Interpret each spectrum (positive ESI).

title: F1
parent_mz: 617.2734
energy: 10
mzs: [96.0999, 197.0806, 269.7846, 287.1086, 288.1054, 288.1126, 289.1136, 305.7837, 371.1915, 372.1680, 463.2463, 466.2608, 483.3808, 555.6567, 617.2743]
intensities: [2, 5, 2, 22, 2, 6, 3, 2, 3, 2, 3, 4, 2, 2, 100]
assignment: [null, "C10H13O4+", null, "C11H20NaO7+", null, null, null, null, "C15H31O10+", null, null, null, null, null, "C27H46NaO14+ (precursor)"]
Result: C27H46NaO14+; most likely C27H46O14 as [M+Na]+. No structure assigned. Class: Saccharolipids. This scan alone may not settle the call. RT = 7.4 min

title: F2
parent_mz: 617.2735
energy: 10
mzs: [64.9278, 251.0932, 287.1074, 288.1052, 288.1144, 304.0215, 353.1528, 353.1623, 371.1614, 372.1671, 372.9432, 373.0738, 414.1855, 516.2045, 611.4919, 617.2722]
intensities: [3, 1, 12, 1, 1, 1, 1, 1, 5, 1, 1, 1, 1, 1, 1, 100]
assignment: [null, null, null, null, null, null, null, null, null, null, null, "C13H18NaO11+", null, null, null, "C27H46NaO14+ (precursor)"]
Result: Ion formula probably C27H46NaO14+. This scan alone may not settle the call. RT = 7.3 min.
Possible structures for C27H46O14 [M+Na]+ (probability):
CC(C)CC(=O)OC1C(O)C(CO)OC(OC2(CO)OC(CO)C(OC(=O)CC(C)C)C2OC(=O)CC(C)C)C1O: 15%
CCC(C)C(=O)OC1C(O)C(OC2(CO)OC(CO)C(O)C2OC(=O)CC(C)C)OC(CO)C1OC(=O)CC(C)C: 9%
CC(C)CC(=O)OCC1OC(OC2(CO)OC(CO)C(OC(=O)CC(C)C)C2OC(=O)CC(C)C)C(O)C(O)C1O: 3%
something else: 73%

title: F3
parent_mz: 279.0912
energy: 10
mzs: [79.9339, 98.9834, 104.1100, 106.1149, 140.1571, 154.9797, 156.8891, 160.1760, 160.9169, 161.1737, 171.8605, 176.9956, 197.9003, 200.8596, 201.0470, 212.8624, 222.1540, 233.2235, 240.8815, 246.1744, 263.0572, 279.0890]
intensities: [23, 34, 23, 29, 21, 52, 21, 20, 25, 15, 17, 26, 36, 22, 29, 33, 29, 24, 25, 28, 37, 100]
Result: The ion is C18H16OP+. This scan alone may not settle the call. Much of the strong signal is not assigned to this ion. RT = 7.2 min

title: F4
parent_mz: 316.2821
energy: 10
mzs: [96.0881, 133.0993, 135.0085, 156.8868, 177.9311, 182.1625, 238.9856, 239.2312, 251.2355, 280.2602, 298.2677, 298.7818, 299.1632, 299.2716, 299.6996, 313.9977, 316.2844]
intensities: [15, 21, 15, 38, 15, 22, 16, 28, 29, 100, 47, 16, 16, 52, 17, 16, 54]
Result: Ion formula probably C18H38NO3+. Much of the strong signal is not assigned to this ion. RT = 7.3 min

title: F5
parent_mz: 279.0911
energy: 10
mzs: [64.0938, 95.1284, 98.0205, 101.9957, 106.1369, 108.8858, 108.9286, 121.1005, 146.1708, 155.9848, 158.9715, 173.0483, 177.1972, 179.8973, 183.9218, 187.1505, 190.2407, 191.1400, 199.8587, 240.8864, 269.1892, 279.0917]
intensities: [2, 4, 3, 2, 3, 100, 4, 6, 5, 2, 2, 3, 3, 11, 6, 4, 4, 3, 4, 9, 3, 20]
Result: Ion formula probably C18H16OP+. This scan alone may not settle the call. Much of the strong signal is not assigned to this ion. RT = 7.2 min

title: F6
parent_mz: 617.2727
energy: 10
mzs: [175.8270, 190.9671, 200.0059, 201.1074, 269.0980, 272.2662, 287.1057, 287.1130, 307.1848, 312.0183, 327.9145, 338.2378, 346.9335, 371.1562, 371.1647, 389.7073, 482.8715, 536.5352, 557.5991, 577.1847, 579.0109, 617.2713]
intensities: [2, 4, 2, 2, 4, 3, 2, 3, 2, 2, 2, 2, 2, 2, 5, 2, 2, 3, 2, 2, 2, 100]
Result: Ion formula probably C27H46NaO14+. RT = 7.3 min

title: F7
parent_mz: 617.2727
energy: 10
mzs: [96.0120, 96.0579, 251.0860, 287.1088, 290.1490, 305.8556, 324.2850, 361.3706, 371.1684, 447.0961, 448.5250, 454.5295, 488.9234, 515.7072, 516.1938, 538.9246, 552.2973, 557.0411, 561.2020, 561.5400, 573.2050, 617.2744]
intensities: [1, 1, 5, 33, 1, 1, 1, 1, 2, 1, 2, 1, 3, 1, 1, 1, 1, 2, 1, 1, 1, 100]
assignment: [null, null, "C20H11+", "C11H20NaO7+", null, null, null, null, null, null, null, null, null, null, null, null, null, null, null, null, null, "C27H46NaO14+ (precursor)"]
Result: Ion formula probably C27H46NaO14+. Class: Saccharolipids. RT = 7.3 min.
Possible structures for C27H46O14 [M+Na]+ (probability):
CC(C)CC(=O)OC1C(O)C(CO)OC(OC2(CO)OC(CO)C(OC(=O)CC(C)C)C2OC(=O)CC(C)C)C1O: 20%
CCC(C)C(=O)OC1C(O)C(OC2(CO)OC(CO)C(O)C2OC(=O)CC(C)C)OC(CO)C1OC(=O)CC(C)C: 13%
CC(C)CC(=O)OCC1OC(OC2(CO)OC(CO)C(OC(=O)CC(C)C)C2OC(=O)CC(C)C)C(O)C(O)C1O: 5%
something else: 62%

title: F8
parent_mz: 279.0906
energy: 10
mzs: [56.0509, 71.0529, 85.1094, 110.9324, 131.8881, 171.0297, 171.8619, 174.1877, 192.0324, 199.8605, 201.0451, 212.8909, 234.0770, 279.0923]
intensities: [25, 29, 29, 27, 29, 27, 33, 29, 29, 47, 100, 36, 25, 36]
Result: [M+H]+ of C18H15OP, probably Triphenylphosphine oxide, O=P(c1ccccc1)(c1ccccc1)c1ccccc1. Much of the strong signal is not assigned to this ion. RT = 7.1 min

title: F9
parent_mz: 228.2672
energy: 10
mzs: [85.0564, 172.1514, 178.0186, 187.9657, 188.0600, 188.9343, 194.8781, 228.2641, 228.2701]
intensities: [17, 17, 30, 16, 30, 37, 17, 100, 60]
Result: Ion formula probably C15H34N+. Much of the strong signal is not assigned to this ion. RT = 7.1 min

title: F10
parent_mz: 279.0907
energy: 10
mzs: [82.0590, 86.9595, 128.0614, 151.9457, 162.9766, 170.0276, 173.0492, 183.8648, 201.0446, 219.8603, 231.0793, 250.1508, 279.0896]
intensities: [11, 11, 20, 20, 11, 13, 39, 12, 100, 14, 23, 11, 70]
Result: Neutral losses: C6H6 to 201.0446. Formula candidates: C10H20N2O3PS+ (score 0.11, explains 54%). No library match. RT = 7.4 min

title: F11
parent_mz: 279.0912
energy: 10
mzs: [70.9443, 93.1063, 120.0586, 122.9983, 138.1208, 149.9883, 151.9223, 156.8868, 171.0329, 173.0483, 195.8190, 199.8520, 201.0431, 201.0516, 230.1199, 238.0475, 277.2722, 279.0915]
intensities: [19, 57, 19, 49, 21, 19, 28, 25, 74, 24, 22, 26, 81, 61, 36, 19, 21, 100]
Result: The ion is C18H16OP+. Much of the strong signal is not assigned to this ion. RT = 7.1 min

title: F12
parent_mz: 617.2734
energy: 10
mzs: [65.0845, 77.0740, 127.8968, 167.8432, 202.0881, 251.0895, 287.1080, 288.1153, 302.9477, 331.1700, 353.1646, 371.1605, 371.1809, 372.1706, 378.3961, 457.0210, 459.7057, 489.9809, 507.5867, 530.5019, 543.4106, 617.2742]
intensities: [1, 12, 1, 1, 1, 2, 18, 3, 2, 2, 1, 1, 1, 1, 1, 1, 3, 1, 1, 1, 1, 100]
assignment: [null, null, null, null, null, null, "C11H20NaO7+", null, null, null, null, null, null, null, null, null, null, null, null, null, null, "C27H46NaO14+ (precursor)"]
Result: Ion formula probably C27H46NaO14+. Class: Saccharolipids. RT = 7.4 min.
Possible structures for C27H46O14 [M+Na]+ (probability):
CC(C)CC(=O)OC1C(O)C(CO)OC(OC2(CO)OC(CO)C(OC(=O)CC(C)C)C2OC(=O)CC(C)C)C1O: 10%
CCC(C)C(=O)OC1C(O)C(OC2(CO)OC(CO)C(O)C2OC(=O)CC(C)C)OC(CO)C1OC(=O)CC(C)C: 10%
CC(C)CC(=O)OCC1OC(OC2(CO)OC(CO)C(OC(=O)CC(C)C)C2OC(=O)CC(C)C)C(O)C(O)C1O: 3%
something else: 77%

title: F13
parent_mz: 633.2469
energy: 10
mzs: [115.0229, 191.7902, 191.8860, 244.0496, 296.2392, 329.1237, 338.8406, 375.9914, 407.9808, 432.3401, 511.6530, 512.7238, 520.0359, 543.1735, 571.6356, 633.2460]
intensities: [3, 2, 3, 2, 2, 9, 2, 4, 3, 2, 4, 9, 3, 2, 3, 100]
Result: Ion formula probably C30H42NaO13+. RT = 7.4 min

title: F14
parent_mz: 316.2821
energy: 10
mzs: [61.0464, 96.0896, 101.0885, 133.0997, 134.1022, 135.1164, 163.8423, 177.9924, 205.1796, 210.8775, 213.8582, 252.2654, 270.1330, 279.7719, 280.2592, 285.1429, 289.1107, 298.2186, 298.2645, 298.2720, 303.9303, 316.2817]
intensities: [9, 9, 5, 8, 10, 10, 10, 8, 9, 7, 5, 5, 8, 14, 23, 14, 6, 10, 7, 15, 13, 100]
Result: Ion formula probably C18H38NO3+. RT = 7.3 min

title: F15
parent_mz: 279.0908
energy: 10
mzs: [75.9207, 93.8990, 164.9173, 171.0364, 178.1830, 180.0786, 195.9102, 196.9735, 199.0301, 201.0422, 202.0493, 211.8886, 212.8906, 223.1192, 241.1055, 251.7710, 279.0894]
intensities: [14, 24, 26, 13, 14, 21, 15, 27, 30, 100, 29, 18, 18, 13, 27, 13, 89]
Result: Ion formula probably C18H16OP+. Much of the strong signal is not assigned to this ion. RT = 7.2 min

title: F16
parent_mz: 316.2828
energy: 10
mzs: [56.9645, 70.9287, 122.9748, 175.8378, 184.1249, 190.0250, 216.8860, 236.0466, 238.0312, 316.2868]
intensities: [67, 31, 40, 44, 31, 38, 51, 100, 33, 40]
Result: Ion formula probably C18H38NO3+. This scan alone may not settle the call. Much of the strong signal is not assigned to this ion. RT = 7.3 min

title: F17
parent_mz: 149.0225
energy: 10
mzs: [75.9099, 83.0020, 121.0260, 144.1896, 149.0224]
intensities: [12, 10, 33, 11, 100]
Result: Ion formula probably C8H5O3+. RT = 7.3 min

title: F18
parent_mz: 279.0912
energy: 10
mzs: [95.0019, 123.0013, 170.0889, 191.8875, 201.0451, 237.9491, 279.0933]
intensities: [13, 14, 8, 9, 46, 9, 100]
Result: Tentatively Triphenylphosphine oxide, O=P(c1ccccc1)(c1ccccc1)c1ccccc1 (C18H15OP, [M+H]+). RT = 7.1 min

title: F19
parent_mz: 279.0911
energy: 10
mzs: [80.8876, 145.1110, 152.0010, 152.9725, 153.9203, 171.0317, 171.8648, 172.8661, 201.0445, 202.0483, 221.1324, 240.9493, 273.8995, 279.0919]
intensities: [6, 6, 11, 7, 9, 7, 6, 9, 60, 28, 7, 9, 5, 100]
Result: Tentatively Triphenylphosphine oxide, O=P(c1ccccc1)(c1ccccc1)c1ccccc1 (C18H15OP, [M+H]+). RT = 7.3 min

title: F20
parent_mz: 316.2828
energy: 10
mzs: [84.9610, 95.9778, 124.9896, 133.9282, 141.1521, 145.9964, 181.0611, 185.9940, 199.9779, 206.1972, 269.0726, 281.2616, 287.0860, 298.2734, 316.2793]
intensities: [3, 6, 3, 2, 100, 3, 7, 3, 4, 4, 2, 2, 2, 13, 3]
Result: Ion formula probably C18H38NO3+. RT = 7.3 min

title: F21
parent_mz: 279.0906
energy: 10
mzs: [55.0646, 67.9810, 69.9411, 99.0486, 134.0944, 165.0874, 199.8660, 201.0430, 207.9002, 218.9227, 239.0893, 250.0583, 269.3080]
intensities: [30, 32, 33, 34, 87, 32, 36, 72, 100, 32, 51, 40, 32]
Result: The ion is C18H16OP+. This scan alone may not settle the call. Much of the strong signal is not assigned to this ion. RT = 7.1 min

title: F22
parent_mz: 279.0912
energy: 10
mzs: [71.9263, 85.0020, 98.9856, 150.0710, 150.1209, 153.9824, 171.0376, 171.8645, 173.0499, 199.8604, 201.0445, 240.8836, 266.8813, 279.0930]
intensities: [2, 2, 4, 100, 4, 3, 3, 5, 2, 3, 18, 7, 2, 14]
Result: The ion is C18H16OP+. This scan alone may not settle the call. Much of the strong signal is not assigned to this ion. RT = 7.2 min

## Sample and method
Mass spectrometer: Waters SYNAPT G2-S
